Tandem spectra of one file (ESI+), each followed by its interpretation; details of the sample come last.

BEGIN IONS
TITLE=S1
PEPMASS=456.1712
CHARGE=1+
70.0655 55 C4H8N+
72.0812 9 C4H10N+
84.0809 27 C5H10N+
86.0965 28 C5H12N+
110.0714 36 C5H8N3+
116.0707 8 C5H10NO2+
129.1022 16 C6H13N2O+
130.0860 11 C6H12NO2+
136.0755 17 C8H10NO+
137.0454 9
230.1133 29 C9H16N3O4+
279.1787 164 C12H24N4NaO2+ (C5H7NO2S2 lost)
280.1802 13
281.1969 9 C14H25N4O2+ (C3H6NNaO2S2 lost)
303.1790 29 C14H24N4NaO2+ (C3H7NO2S2 lost)
311.1539 11 C14H23N4O2S+ (C3H8NNaO2S lost)
345.1387 31 C12H26N4NaO2S2+ (C5H5NO2 lost)
372.1992 11
390.2117 87 C17H29N5NaO4+ (H2S2 lost)
391.2151 9
438.1629 11 C17H29N5NaO3S2+ (H2O lost)
456.1707 999 C17H31N5NaO4S2+ (precursor)
END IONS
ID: C17H31N5NaO4S2+; most likely C17H31N5O4S2 as [M+Na]+. No structure assigned. Another ion of the same compound would help confirm this. (p = 0.81). Elutes at 0.5 min.

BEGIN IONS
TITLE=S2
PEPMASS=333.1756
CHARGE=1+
60.0449 710 C2H6NO+
70.0655 213 C4H8N+
72.0812 149 C4H10N+
84.0447 86 C4H6NO+
84.0809 207 C5H10N+
86.0966 999 C5H12N+
87.0555 168 C3H7N2O+
90.0549 91 C3H8NO2+
115.0502 203 C4H7N2O2+
129.1020 118 C6H13N2O+
136.0760 83 C8H10NO+ (C5H15N3O5 lost)
157.0611 289 C6H9N2O3+ (C7H16N2O3 lost)
157.1337 161 C8H17N2O+ (C5H8N2O5 lost)
167.0452 85 C7H7N2O3+ (C6H18N2O3 lost)
174.0878 188 C6H12N3O3+ (C7H13NO3 lost)
185.0564 121 C7H9N2O4+ (C6H16N2O2 lost)
187.1444 201 C9H19N2O2+ (C4H6N2O4 lost)
202.0821 499 C7H12N3O4+ (C6H13NO2 lost)
215.1395 233 C10H19N2O3+ (C3H6N2O3 lost)
219.1345 84 C9H19N2O4+ (C4H6N2O2 lost)
243.1332 95 C11H19N2O4+ (C2H6N2O2 lost)
270.1447 331 C12H20N3O4+ (CH5NO2 lost)
END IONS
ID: [M+H]+ of C13H24N4O6; a weak lead is Leu-Asn-Ser, CC(C)CC(N)C(=O)NC(CC(N)=O)C(=O)NC(CO)C(=O)O or something close to it. (p = 0.51). Elutes at 0.6 min.

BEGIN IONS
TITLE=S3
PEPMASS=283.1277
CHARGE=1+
56.0500 102 C3H6N+
70.0654 180 C4H8N+
72.0811 105 C4H10N+
74.0603 999 C3H8NO+
84.0446 72 C4H6NO+ (C9H13NO4 lost)
84.0810 176 C5H10N+ (C8H9NO5 lost)
86.0966 92 C5H12N+ (C8H7NO5 lost)
110.0716 64
115.0392 52 C5H7O3+ (C8H12N2O2 lost)
120.0809 64 C8H10N+ (C5H9NO5 lost)
123.0917 132 C7H11N2+ (C6H8O5 lost)
129.1023 81 C6H13N2O+ (C7H6O4 lost)
136.0757 329 C8H10NO+ (C5H9NO4 lost)
165.0547 242 C9H9O3+ (C4H10N2O2 lost)
167.0812 72 C8H11N2O2+ (C5H8O3 lost)
179.1181 41 C10H15N2O+ (C3H4O4 lost)
182.0812 564 C9H12NO3+ (C4H7NO2 lost)
183.0868 54
237.1235 159 C12H17N2O3+ (CH2O2 lost)
239.1400 99 C12H19N2O3+ (CO2 lost)
265.1177 86 C13H17N2O4+ (H2O lost)
283.1284 759 C13H19N2O5+ (precursor)
END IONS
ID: Likely Thr-Tyr, CC(O)C(N)C(=O)NC(Cc1ccc(O)cc1)C(=O)O or a close isomer (C13H18N2O5, [M+H]+). (p = 0.74). Elutes at 0.5 min.
Ranked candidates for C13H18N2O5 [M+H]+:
  Thr-Tyr, CC(O)C(N)C(=O)NC(Cc1ccc(O)cc1)C(=O)O: 0.74
  none of these: 0.26

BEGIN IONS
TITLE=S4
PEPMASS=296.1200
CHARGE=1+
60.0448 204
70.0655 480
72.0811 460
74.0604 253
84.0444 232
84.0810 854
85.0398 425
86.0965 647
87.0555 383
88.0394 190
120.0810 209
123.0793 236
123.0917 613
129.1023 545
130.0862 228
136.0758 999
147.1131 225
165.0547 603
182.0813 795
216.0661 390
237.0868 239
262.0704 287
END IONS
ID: Low-mass fragments fit 123.0917 C7H11N2+, 88.0394 C3H6NO2+, 87.0555 C3H7N2O+, 86.0965 C5H12N+, 85.0398 C3H5N2O+, 84.0810 C5H10N+, 84.0444 C4H6NO+, 74.0604 C3H8NO+, 72.0811 C4H10N+, 70.0655 C4H8N+, 60.0448 C2H6NO+. No formula scored well. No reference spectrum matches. Elutes at 0.5 min.

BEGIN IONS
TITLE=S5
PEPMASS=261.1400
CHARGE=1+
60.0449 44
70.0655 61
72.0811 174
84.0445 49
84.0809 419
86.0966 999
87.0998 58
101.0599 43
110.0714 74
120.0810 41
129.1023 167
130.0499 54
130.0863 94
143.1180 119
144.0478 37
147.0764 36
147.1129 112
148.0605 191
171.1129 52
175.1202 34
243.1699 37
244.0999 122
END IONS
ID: Low-mass fragments fit 147.1129 C6H15N2O2+, 86.0966 C5H12N+, 84.0809 C5H10N+, 72.0811 C4H10N+, 70.0655 C4H8N+. Formula candidates: C18H17N2+ (score 0.15, explains 43%). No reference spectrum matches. Elutes at 0.4 min.

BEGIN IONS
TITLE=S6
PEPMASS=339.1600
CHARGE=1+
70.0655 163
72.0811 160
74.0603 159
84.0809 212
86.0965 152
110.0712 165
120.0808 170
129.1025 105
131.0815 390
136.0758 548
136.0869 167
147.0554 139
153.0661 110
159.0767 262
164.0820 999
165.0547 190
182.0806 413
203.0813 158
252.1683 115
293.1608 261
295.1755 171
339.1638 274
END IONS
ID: Low-mass fragments fit 131.0815 C5H11N2O2+, 120.0808 C8H10N+, 86.0965 C5H12N+, 84.0809 C5H10N+, 74.0603 C3H8NO+, 72.0811 C4H10N+, 70.0655 C4H8N+. No formula scored well. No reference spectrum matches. Elutes at 0.5 min.

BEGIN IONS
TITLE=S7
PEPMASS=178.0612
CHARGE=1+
58.0656 21
84.0810 49
86.0965 43
119.0491 60
128.9507 41
146.9613 23
149.0234 21
160.0507 999 C8H6N3O+ (H2O lost)
160.0757 57
161.0543 93
178.0611 333 C8H8N3O2+ (precursor)
END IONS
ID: C8H8N3O2+; most likely C8H7N3O2 as [M+H]+. No structure assigned. (p = 0.74). Elutes at 0.5 min.

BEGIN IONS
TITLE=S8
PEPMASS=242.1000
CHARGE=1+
70.0654 120 C4H8N+ (C5H9NaO5 lost)
72.0811 75 C4H10N+ (C5H7NaO5 lost)
83.0606 162
84.0446 107 C4H6NO+ (C5H11NaO4 lost)
84.0809 92 C5H10N+ (C4H7NaO5 lost)
86.0965 308 C5H12N+ (C4H5NaO5 lost)
100.0757 25 C5H10NO+ (C4H7NaO4 lost)
110.0715 39
112.0371 76 C3H7NNaO2+ (C6H10O3 lost)
120.0808 23 C8H10N+ (CH7NaO5 lost)
128.0318 64 C3H7NNaO3+ (C6H10O2 lost)
129.1023 123
132.1019 85 C6H14NO2+ (C3H3NaO3 lost)
153.0525 85 C6H10NaO3+ (C3H7NO2 lost)
156.0769 38
175.1187 40
187.1438 24
196.1447 41
197.1284 106
224.0895 95 C9H15NNaO4+ (H2O lost)
225.1603 23
242.0999 999 C9H17NNaO5+ (precursor)
END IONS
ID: Likely pantothenic acid, CC(C)(CO)C(O)C(=O)NCCC(=O)O (C9H17NO5, [M+Na]+). (p = 0.72). Elutes at 0.6 min.
Ranked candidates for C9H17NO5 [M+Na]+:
  pantothenic acid, CC(C)(CO)C(O)C(=O)NCCC(=O)O: 0.72
  none of these: 0.28

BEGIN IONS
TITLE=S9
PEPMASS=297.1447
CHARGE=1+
56.0501 115 C3H6N+
60.0447 83 C2H6NO+
70.0655 334 C4H8N+
72.0811 288 C4H10N+
74.0604 144 C3H8NO+
84.0446 147 C4H6NO+
84.0809 395 C5H10N+
86.0966 265 C5H12N+
88.0393 97 C3H6NO2+
110.0713 142
120.0808 280 C8H10N+ (C6H11NO5 lost)
123.0917 607 C7H11N2+ (C7H10O5 lost)
129.1023 285 C6H13N2O+ (C8H8O4 lost)
130.0860 121 C6H12NO2+ (C8H9NO3 lost)
136.0756 292 C8H10NO+ (C6H11NO4 lost)
139.0388 88 C7H7O3+ (C7H14N2O2 lost)
147.1127 103 C6H15N2O2+ (C8H6O3 lost)
152.0569 207
165.0545 126 C9H9O3+ (C5H12N2O2 lost)
174.0753 87 C7H12NO4+ (C7H9NO lost)
182.0813 144 C9H12NO3+ (C5H9NO2 lost)
297.1435 999 C14H21N2O5+ (precursor)
END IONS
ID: Ion formula probably C14H21N2O5+. This spectrum alone may not be enough to confirm it. (p = 0.63). Elutes at 0.5 min.

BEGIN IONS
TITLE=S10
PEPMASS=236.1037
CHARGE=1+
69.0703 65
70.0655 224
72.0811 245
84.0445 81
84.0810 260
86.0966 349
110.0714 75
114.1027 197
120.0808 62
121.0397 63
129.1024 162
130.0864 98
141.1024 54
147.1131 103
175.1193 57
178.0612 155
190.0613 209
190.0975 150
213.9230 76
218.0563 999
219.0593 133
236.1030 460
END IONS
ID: Ion formula C11H14N3O3+; adduct and structure open. This scan alone may not settle the call. Elutes at 0.5 min.

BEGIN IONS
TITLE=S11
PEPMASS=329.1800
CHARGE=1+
70.0655 283 C4H8N+
72.0811 503 C4H10N+
84.0446 33
84.0809 155 C5H10N+
86.0966 171 C5H12N+
87.0554 43 C3H7N2O+
98.9841 36
102.0550 29
110.0710 37
116.0707 386 C5H10NO2+
127.0867 126 C6H11N2O+
129.1023 73 C6H13N2O+
130.0864 34
141.1023 186 C7H13N2O+ (C7H12N2O4 lost)
147.1127 33
169.0973 202 C8H13N2O2+ (C6H12N2O3 lost)
173.1283 28
186.1238 999 C8H16N3O2+ (C6H9NO3 lost)
187.1274 92
214.1187 247 C9H16N3O3+ (C5H9NO2 lost)
215.1395 34
295.1279 30
END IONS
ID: [M+H]+ of C14H24N4O5; a weak lead is Asn-Val-Pro, CC(C)C(NC(=O)C(N)CC(N)=O)C(=O)N1CCCC1C(=O)O or something close to it. (p = 0.68). Elutes at 0.6 min.
Ranked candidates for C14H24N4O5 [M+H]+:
  Asn-Val-Pro, CC(C)C(NC(=O)C(N)CC(N)=O)C(=O)N1CCCC1C(=O)O: 0.68
  none of these: 0.32

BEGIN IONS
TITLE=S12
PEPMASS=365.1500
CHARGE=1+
60.0449 417 C2H6NO+
70.0655 439 C4H8N+
72.0812 285 C4H10N+
74.0603 354 C3H8NO+
84.0446 275 C4H6NO+
84.0810 453 C5H10N+
86.0964 365 C5H12N+
104.0527 400 C4H10NS+
110.0713 310 C5H8N3+
120.0808 220 C8H10N+
121.0283 233 C7H5O2+
129.1023 417 C6H13N2O+
143.0816 221 C6H11N2O2+
150.0581 554 C5H12NO2S+
151.0392 449 C8H7O3+
171.0766 390 C7H11N2O3+ (C6H14N2O3S lost)
179.0340 999 C9H7O4+ (C4H18N4O2S lost)
188.1039 229 C7H14N3O3+ (C6H11NO3S lost)
189.0868 252 C7H13N2O4+ (C6H12N2O2S lost)
196.0610 265 C9H10NO4+ (C4H15N3O2S lost)
216.0984 403 C8H14N3O4+ (C5H11NO2S lost)
316.1029 609
END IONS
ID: C13H25N4O6S+; most likely C13H24N4O6S as [M+H]+. No structure assigned. This scan alone may not settle the call. (p = 0.83). Elutes at 0.4 min.
Ranked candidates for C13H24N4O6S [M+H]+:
  Asn-Thr-Met, CSCCC(NC(=O)C(NC(=O)C(N)CC(N)=O)C(C)O)C(=O)O: 0.39
  none of these: 0.61

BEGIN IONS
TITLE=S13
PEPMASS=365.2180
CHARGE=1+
56.0499 33
70.0655 202 C4H8N+
72.0811 177 C4H10N+
74.0604 32
84.0444 82 C4H6NO+
84.0810 412 C5H10N+
86.0966 241 C5H12N+
87.0553 64 C3H7N2O+
110.0711 153 C5H8N3+
114.1027 34
120.0809 126 C8H10N+
129.1022 999 C6H13N2O+
130.0497 63 C5H8NO3+
130.1056 39
138.0559 46 C7H8NO2+
147.0766 95 C5H11N2O3+
147.1126 37
156.0770 36
183.1130 34
200.1400 124 C9H18N3O2+ (C9H11NO2 lost)
223.1550 34
365.2214 88 C18H29N4O4+ (precursor)
END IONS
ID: [M+H]+ of C18H28N4O4; a weak lead is alanylphenylalanyllysine, CC(N)C(=O)NC(Cc1ccccc1)C(=O)NC(CCCCN)C(=O)O or something close to it. (p = 0.52). Elutes at 0.6 min.
Ranked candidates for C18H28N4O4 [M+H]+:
  Ala-Lys-Phe, CC(N)C(=O)NC(CCCCN)C(=O)NC(Cc1ccccc1)C(=O)O: 0.05
  Lys-Ala-Phe, CC(NC(=O)C(N)CCCCN)C(=O)NC(Cc1ccccc1)C(=O)O: 0.05
  Phe-Ala-Lys, CC(NC(=O)C(N)Cc1ccccc1)C(=O)NC(CCCCN)C(=O)O: 0.04
  alanylphenylalanyllysine, CC(N)C(=O)NC(Cc1ccccc1)C(=O)NC(CCCCN)C(=O)O: 0.03
  none of these: 0.83

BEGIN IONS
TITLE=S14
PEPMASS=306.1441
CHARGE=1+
56.0500 190 C3H6N+
60.0449 129 C2H6NO+
70.0655 332 C4H8N+
72.0811 213 C4H10N+
74.0603 146 C3H8NO+
84.0446 164 C4H6NO+
84.0809 999 C5H10N+
86.0966 356 C5H12N+
90.0549 114 C3H8NO2+
104.0529 416
110.0713 185 C5H8N3+ (C10H12O4 lost)
120.0808 138 C8H10N+ (C7H10N2O4 lost)
129.1022 785 C6H13N2O+ (C9H7NO3 lost)
130.0862 585 C6H12NO2+ (C9H8N2O2 lost)
147.1128 317 C6H15N2O2+ (C9H5NO2 lost)
153.0546 105 C8H9O3+ (C7H11N3O lost)
173.1285 245
199.0596 230 C7H9N3O4+•
263.1497 129
270.1266 117
288.1362 193 C15H18N3O3+ (H2O lost)
306.1472 742 C15H20N3O4+ (precursor)
END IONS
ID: Ion formula probably C15H20N3O4+. Another ion of the same compound would help confirm this. (p = 0.84). Elutes at 0.5 min.

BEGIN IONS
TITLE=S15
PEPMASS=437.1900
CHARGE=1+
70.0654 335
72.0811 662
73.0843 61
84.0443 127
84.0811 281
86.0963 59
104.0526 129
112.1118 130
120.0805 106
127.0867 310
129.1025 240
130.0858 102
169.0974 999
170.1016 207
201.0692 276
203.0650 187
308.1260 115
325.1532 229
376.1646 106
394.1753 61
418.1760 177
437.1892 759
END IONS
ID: Low-mass fragments fit 120.0805 C8H10N+, 112.1118 C7H14N+, 86.0963 C5H12N+, 84.0811 C5H10N+, 84.0443 C4H6NO+, 72.0811 C4H10N+, 70.0654 C4H8N+. No formula scored well. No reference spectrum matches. Elutes at 0.5 min.

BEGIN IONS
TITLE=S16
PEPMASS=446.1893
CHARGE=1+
60.0449 189 C2H6NO+
70.0655 701 C4H8N+
72.0811 693 C4H10N+
73.0471 175
84.0447 167 C4H6NO+
84.0809 591 C5H10N+
86.0966 948 C5H12N+
91.0575 394
116.0705 413 C5H10NO2+
129.1023 602 C6H13N2O+
130.0501 188 C5H8NO3+
130.0863 142 C6H12NO2+
147.0766 469 C5H11N2O3+
167.0556 182
175.1189 291 C6H15N4O2+
185.1651 252 C10H21N2O+
201.0867 157 C8H13N2O4+
217.0823 176 C8H13N2O5+
234.1088 568 C8H16N3O5+
272.1715 999 C11H22N5O3+ (C6H6O6 lost)
359.0306 200
446.1885 461 C17H28N5O9+ (precursor)
END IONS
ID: C17H28N5O9+; most likely C17H27N5O9 as [M+H]+. No structure assigned. This scan alone may not settle the call. (p = 0.75). Elutes at 0.5 min.

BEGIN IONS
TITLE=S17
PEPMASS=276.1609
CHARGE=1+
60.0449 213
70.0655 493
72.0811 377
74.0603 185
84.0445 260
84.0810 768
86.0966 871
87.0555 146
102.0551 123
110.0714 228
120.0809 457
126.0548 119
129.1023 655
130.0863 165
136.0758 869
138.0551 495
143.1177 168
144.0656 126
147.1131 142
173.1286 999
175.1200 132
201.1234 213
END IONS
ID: Low-mass fragments fit 144.0656 C6H10NO3+, 120.0809 C8H10N+, 102.0551 C4H8NO2+, 86.0966 C5H12N+, 84.0810 C5H10N+, 84.0445 C4H6NO+, 74.0603 C3H8NO+, 72.0811 C4H10N+, 70.0655 C4H8N+, 60.0449 C2H6NO+. No formula scored well. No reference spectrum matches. Elutes at 0.5 min.

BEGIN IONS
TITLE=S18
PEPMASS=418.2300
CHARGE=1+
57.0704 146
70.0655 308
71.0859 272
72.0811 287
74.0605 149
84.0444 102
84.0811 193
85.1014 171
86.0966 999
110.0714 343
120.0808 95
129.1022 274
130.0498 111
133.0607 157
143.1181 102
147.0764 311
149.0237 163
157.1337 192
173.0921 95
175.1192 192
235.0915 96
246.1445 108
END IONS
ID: Low-mass fragments fit 173.0921 C7H13N2O3+, 147.0764 C5H11N2O3+, 130.0498 C5H8NO3+, 120.0808 C8H10N+, 86.0966 C5H12N+, 85.1014 C6H13+, 84.0811 C5H10N+, 84.0444 C4H6NO+, 74.0605 C3H8NO+, 72.0811 C4H10N+, 71.0859 C5H11+, 70.0655 C4H8N+, 57.0704 C4H9+. Formula candidates: C17H32N5O7+ (score 0.09, explains 100%). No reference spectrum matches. Elutes at 0.5 min.

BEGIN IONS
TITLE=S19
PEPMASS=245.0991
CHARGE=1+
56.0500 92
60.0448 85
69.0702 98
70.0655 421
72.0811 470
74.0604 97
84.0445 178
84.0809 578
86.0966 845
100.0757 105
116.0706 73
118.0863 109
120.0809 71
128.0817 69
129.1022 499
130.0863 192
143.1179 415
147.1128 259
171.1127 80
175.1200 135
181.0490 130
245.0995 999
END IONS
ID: Low-mass fragments fit 128.0817 C5H10N3O+, 120.0809 C8H10N+, 116.0706 C5H10NO2+, 86.0966 C5H12N+, 84.0809 C5H10N+, 84.0445 C4H6NO+, 69.0702 C5H9+. Formula candidates: C7H13N6O4+ (score 0.11, explains 77%). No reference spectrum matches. Elutes at 0.5 min.

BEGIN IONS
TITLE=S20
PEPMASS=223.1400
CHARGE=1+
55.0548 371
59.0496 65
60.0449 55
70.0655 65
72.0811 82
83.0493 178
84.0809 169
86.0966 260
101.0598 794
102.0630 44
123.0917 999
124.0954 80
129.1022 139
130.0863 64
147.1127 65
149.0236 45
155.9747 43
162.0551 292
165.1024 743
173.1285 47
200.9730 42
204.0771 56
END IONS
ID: Low-mass fragments fit 147.1127 C6H15N2O2+, 86.0966 C5H12N+, 84.0809 C5H10N+, 72.0811 C4H10N+, 60.0449 C2H6NO+. No formula scored well. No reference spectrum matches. Elutes at 0.5 min.

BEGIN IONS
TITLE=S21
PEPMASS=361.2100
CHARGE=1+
70.0655 269 C4H8N+
72.0811 196 C4H10N+
74.0603 168 C3H8NO+
84.0445 113 C4H6NO+
84.0810 227 C5H10N+
86.0965 999 C5H12N+
102.0550 88 C4H8NO2+
110.0712 153 C5H8N3+
120.0656 225 C4H10NO3+
129.0656 75 C5H9N2O2+
129.1022 321 C6H13N2O+
130.0864 74 C6H12NO2+
147.0763 85 C5H11N2O3+
148.0604 86 C5H10NO4+
175.1194 160 C6H15N4O2+ (C9H14O4 lost)
187.1441 341 C9H19N2O2+ (C6H10N2O4 lost)
196.1446 111 C10H18N3O+ (C5H11NO5 lost)
197.1282 147 C10H17N2O2+ (C5H12N2O4 lost)
200.1395 122 C9H18N3O2+ (C6H11NO4 lost)
215.1392 207 C10H19N2O3+ (C5H10N2O3 lost)
242.1494 128 C11H20N3O3+ (C4H9NO3 lost)
343.1970 80 C15H27N4O5+ (H2O lost)
END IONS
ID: [M+H]+ of C15H28N4O6; a weak lead is Leu-Gln-Thr, CC(C)CC(N)C(=O)NC(CCC(N)=O)C(=O)NC(C(=O)O)C(C)O or something close to it. (p = 0.52). Elutes at 0.5 min.
Ranked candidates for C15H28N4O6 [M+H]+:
  Leu-Gln-Thr, CC(C)CC(N)C(=O)NC(CCC(N)=O)C(=O)NC(C(=O)O)C(C)O: 0.33
  Leu-Thr-Gln, CC(C)CC(N)C(=O)NC(C(=O)NC(CCC(N)=O)C(=O)O)C(C)O: 0.05
  Ile-Gln-Thr, CCC(C)C(N)C(=O)NC(CCC(N)=O)C(=O)NC(C(=O)O)C(C)O: 0.05
  none of these: 0.57

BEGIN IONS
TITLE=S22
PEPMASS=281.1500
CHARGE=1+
55.0548 182 C4H7+
56.0499 52 C3H6N+
60.0449 230 C2H6NO+
70.0655 177 C4H8N+
72.0811 999 C4H10N+
83.0494 53 C5H7O+ (C9H14N2O3 lost)
84.0447 76 C4H6NO+ (C10H15NO3 lost)
84.0810 220 C5H10N+ (C9H11NO4 lost)
86.0965 295 C5H12N+ (C9H9NO4 lost)
101.0599 221 C5H9O2+ (C9H12N2O2 lost)
120.0808 231 C8H10N+ (C6H11NO4 lost)
129.1022 320 C6H13N2O+ (C8H8O3 lost)
135.0916 87 C8H11N2+ (C6H10O4 lost)
136.0759 94 C8H10NO+ (C6H11NO3 lost)
147.1132 70 C6H15N2O2+ (C8H6O2 lost)
163.0867 128 C9H11N2O+ (C5H10O3 lost)
165.0547 54 C9H9O3+ (C5H12N2O lost)
169.0584 62
174.0883 52
181.0975 148 C9H13N2O2+ (C5H8O2 lost)
182.0813 110 C9H12NO3+ (C5H9NO lost)
281.1492 560 C14H21N2O4+ (precursor)
END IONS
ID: Likely Val-Tyr, CC(C)C(N)C(=O)NC(Cc1ccc(O)cc1)C(=O)O or a close isomer (C14H20N2O4, [M+H]+). (p = 0.77). Elutes at 0.6 min.
Ranked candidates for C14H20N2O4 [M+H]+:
  Val-Tyr, CC(C)C(N)C(=O)NC(Cc1ccc(O)cc1)C(=O)O: 0.38
  none of these: 0.62

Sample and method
Species: Rattus norvegicus
Instrument: Q Exactive
Study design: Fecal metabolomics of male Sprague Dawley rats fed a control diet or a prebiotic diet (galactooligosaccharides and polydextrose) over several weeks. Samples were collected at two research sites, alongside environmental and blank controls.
Material: feces
Data set: ONR RatStudy
